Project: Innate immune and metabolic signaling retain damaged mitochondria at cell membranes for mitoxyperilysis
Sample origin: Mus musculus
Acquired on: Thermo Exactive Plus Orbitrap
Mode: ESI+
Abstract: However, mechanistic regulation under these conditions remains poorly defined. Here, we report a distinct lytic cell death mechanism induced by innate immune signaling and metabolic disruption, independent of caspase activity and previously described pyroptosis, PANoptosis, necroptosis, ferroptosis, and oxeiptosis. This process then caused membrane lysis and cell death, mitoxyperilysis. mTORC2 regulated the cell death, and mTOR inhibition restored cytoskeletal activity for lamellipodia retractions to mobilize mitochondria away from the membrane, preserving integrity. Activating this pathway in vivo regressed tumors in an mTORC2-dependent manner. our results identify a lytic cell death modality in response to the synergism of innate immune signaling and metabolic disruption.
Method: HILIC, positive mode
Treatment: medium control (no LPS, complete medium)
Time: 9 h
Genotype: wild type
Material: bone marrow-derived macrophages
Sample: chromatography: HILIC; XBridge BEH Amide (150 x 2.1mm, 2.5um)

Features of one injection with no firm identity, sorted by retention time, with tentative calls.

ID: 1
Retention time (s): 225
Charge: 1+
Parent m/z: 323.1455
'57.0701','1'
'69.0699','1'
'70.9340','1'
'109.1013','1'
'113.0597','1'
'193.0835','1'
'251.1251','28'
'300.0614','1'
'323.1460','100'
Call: Best ion formula, uncertain: C15H24NaO6+.
Peak formulas, by exact mass: m/z 323.1460 C15H24NaO6+ precursor; m/z 251.1251 C12H20NaO4+ (C3H4O2 lost); m/z 113.0597 C6H9O2+

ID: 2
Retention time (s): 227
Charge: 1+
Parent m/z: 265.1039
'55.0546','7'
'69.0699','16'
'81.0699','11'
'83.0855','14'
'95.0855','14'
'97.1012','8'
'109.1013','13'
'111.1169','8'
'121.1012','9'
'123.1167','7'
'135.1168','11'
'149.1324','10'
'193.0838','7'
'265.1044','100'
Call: By mass alone: 135.1168 C10H15+, 123.1167 C9H15+, 121.1012 C9H13+, 111.1169 C8H15+, 109.1013 C8H13+, 97.1012 C7H13+, 95.0855 C7H11+, 83.0855 C6H11+, 81.0699 C6H9+, 69.0699 C5H9+, 55.0546 C4H7+. Ranked ion formulas (unconfirmed): C12H18NaO5+ 0.29. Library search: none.

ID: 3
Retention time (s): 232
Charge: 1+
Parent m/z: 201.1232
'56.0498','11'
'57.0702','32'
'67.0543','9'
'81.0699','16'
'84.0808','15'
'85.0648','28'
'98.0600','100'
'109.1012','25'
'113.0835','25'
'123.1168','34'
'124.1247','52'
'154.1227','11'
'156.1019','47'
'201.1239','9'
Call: Best ion formula, uncertain: C9H17N2O3+.
Peak formulas, by exact mass: m/z 201.1239 C9H17N2O3+ precursor; m/z 156.1019 C8H14NO2+ (CH3NO lost); m/z 109.1012 C8H13+ (CH4N2O3 lost); m/z 98.0600 C5H8NO+ (C4H9NO2 lost); m/z 85.0648 C5H9O+ (C4H8N2O2 lost); m/z 84.0808 C5H10N+ (C4H7NO3 lost); m/z 81.0699 C6H9+ (C3H8N2O3 lost); m/z 67.0543 C5H7+ (C4H10N2O3 lost); m/z 57.0702 C4H9+ (C5H8N2O3 lost); m/z 56.0498 C3H6N+ (C6H11NO3 lost)

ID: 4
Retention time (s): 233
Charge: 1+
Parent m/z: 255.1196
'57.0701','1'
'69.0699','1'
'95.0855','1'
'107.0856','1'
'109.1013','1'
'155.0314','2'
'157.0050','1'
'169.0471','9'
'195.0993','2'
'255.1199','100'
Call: Best ion formula, uncertain: C11H20NaO5+.
Peak formulas, by exact mass: m/z 255.1199 C11H20NaO5+ precursor; m/z 195.0993 C9H16NaO3+ (C2H4O2 lost); m/z 169.0471 C6H10NaO4+ (C5H10O lost); m/z 155.0314 C5H8NaO4+ (C6H12O lost); m/z 109.1013 C8H13+ (C3H7NaO5 lost); m/z 107.0856 C8H11+ (C3H9NaO5 lost); m/z 95.0855 C7H11+ (C4H9NaO5 lost); m/z 69.0699 C5H9+ (C6H11NaO5 lost); m/z 57.0701 C4H9+ (C7H11NaO5 lost)
Ranked candidates for C11H20O5 [M+Na]+: neopentyl glycol adipate, CC(C)(CO)COC(=O)CCCCC(=O)O (0.11); something else (0.89)

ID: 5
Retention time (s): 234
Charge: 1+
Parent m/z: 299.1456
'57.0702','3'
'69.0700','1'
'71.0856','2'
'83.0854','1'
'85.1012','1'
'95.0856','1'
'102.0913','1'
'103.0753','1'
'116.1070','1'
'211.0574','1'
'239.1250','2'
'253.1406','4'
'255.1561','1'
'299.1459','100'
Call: Ion C13H24NaO6+, likely [M+Na]+ of C13H24O6; structure open. This ion alone may not settle the call.
Peak formulas, by exact mass: m/z 299.1459 C13H24NaO6+ precursor; m/z 255.1561 C12H24NaO4+ (CO2 lost); m/z 253.1406 C12H22NaO4+ (CH2O2 lost); m/z 239.1250 C11H20NaO4+ (C2H4O2 lost); m/z 211.0574 C8H12NaO5+ (C5H12O lost); m/z 103.0753 C5H11O2+ (C8H13NaO4 lost); m/z 95.0856 C7H11+; m/z 85.1012 C6H13+; m/z 83.0854 C6H11+; m/z 71.0856 C5H11+; m/z 69.0700 C5H9+; m/z 57.0702 C4H9+

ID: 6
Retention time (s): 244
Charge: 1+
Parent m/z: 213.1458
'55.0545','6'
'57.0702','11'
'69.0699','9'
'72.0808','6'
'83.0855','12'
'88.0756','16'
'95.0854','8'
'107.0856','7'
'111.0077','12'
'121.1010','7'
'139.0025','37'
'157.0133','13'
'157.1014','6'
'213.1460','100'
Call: By mass alone: 57.0702 C4H9+. Formula: undetermined. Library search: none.

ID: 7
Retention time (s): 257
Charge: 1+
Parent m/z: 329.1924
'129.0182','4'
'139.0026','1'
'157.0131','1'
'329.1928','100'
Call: Best ion formula, uncertain: C15H30NaO6+. This ion alone may not settle the call.
Peak formulas, by exact mass: m/z 329.1928 C15H30NaO6+ precursor; m/z 129.0182 C5H5O4+

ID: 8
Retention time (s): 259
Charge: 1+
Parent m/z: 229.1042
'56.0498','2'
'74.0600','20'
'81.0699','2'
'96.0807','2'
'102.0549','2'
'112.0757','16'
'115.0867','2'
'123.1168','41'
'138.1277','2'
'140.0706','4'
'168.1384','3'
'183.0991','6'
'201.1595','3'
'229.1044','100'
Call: Ion C9H18NaO5+, likely [M+Na]+ of C9H18O5; structure open. This ion alone may not settle the call.
Peak formulas, by exact mass: m/z 229.1044 C9H18NaO5+ precursor; m/z 183.0991 C8H16NaO3+ (CH2O2 lost); m/z 81.0699 C6H9+ (C3H9NaO5 lost)

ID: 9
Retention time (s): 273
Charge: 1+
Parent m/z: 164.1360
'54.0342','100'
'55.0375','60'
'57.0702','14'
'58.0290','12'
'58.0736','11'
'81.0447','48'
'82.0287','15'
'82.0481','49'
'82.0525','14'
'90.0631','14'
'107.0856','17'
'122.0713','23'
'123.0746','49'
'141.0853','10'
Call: Formula: undetermined. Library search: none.

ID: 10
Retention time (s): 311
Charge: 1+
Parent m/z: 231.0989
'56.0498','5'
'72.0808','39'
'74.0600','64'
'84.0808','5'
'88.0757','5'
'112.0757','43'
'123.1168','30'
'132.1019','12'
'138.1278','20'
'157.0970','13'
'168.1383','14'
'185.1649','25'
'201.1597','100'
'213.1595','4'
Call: The ion is C9H20KO4+. This ion alone may not settle the call.

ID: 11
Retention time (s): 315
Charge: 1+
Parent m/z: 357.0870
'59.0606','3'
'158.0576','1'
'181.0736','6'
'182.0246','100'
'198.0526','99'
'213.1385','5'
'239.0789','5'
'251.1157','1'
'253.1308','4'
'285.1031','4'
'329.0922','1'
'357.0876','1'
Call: Likely Penicillin G, CC1(C)SC2C(NC(=O)Cc3ccccc3)C(=O)N2C1C(=O)O or a close isomer (C16H18N2O4S, [M+Na]+).
Peak formulas, by exact mass: m/z 357.0876 C16H18N2NaO4S+ precursor; m/z 239.0789 C12H12N2NaO2+ (C4H6O2S lost); m/z 213.1385 C14H17N2+ (C2HNaO4S lost); m/z 198.0526 C10H9NNaO2+ (C6H9NO2S lost); m/z 181.0736 C10H10N2Na+ (C6H8O4S lost)
Ranked candidates for C16H18N2O4S [M+Na]+: Penicillin G, CC1(C)SC2C(NC(=O)Cc3ccccc3)C(=O)N2C1C(=O)O (0.89); something else (0.11)

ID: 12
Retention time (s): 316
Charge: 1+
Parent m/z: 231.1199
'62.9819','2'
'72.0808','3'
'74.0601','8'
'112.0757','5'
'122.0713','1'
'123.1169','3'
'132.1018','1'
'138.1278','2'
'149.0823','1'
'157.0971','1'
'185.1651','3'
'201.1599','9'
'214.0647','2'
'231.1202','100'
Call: By mass alone: 157.0971 C7H13N2O2+, 149.0823 C7H9N4+, 138.1278 C9H16N+, 122.0713 C6H8N3+, 112.0757 C6H10NO+, 74.0601 C3H8NO+, 72.0808 C4H10N+. Formula: undetermined. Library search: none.

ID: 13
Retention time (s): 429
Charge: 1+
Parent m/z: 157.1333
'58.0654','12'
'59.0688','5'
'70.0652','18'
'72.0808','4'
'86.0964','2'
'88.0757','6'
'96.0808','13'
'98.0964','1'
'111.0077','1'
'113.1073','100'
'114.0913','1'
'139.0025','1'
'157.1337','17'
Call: Ion C8H17N2O+, likely [M+H]+ of C8H16N2O; structure open.
Peak formulas, by exact mass: m/z 157.1337 C8H17N2O+ precursor; m/z 113.1073 C6H13N2+ (C2H4O lost); m/z 96.0808 C6H10N+ (C2H7NO lost); m/z 88.0757 C4H10NO+ (C4H7N lost); m/z 72.0808 C4H10N+ (C4H7NO lost); m/z 70.0652 C4H8N+ (C4H9NO lost); m/z 58.0654 C3H8N+ (C5H9NO lost)

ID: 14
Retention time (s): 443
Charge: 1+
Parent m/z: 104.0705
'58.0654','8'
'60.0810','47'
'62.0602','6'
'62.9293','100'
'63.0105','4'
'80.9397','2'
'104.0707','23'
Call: Ion C4H10NO2+, likely [M+H]+ of C4H9NO2; structure open.

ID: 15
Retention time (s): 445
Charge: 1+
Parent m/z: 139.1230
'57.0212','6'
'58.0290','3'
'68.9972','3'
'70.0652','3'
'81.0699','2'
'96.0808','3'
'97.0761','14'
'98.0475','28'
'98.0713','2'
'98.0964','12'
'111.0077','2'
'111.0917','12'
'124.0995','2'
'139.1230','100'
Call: The ion is C8H15N2+.
Peak formulas, by exact mass: m/z 139.1230 C8H15N2+ precursor; m/z 111.0917 C6H11N2+ (C2H4 lost); m/z 98.0964 C6H12N+ (C2H3N lost); m/z 97.0761 C5H9N2+ (C3H6 lost); m/z 96.0808 C6H10N+ (C2H5N lost); m/z 81.0699 C6H9+ (C2H6N2 lost); m/z 70.0652 C4H8N+ (C4H7N lost)
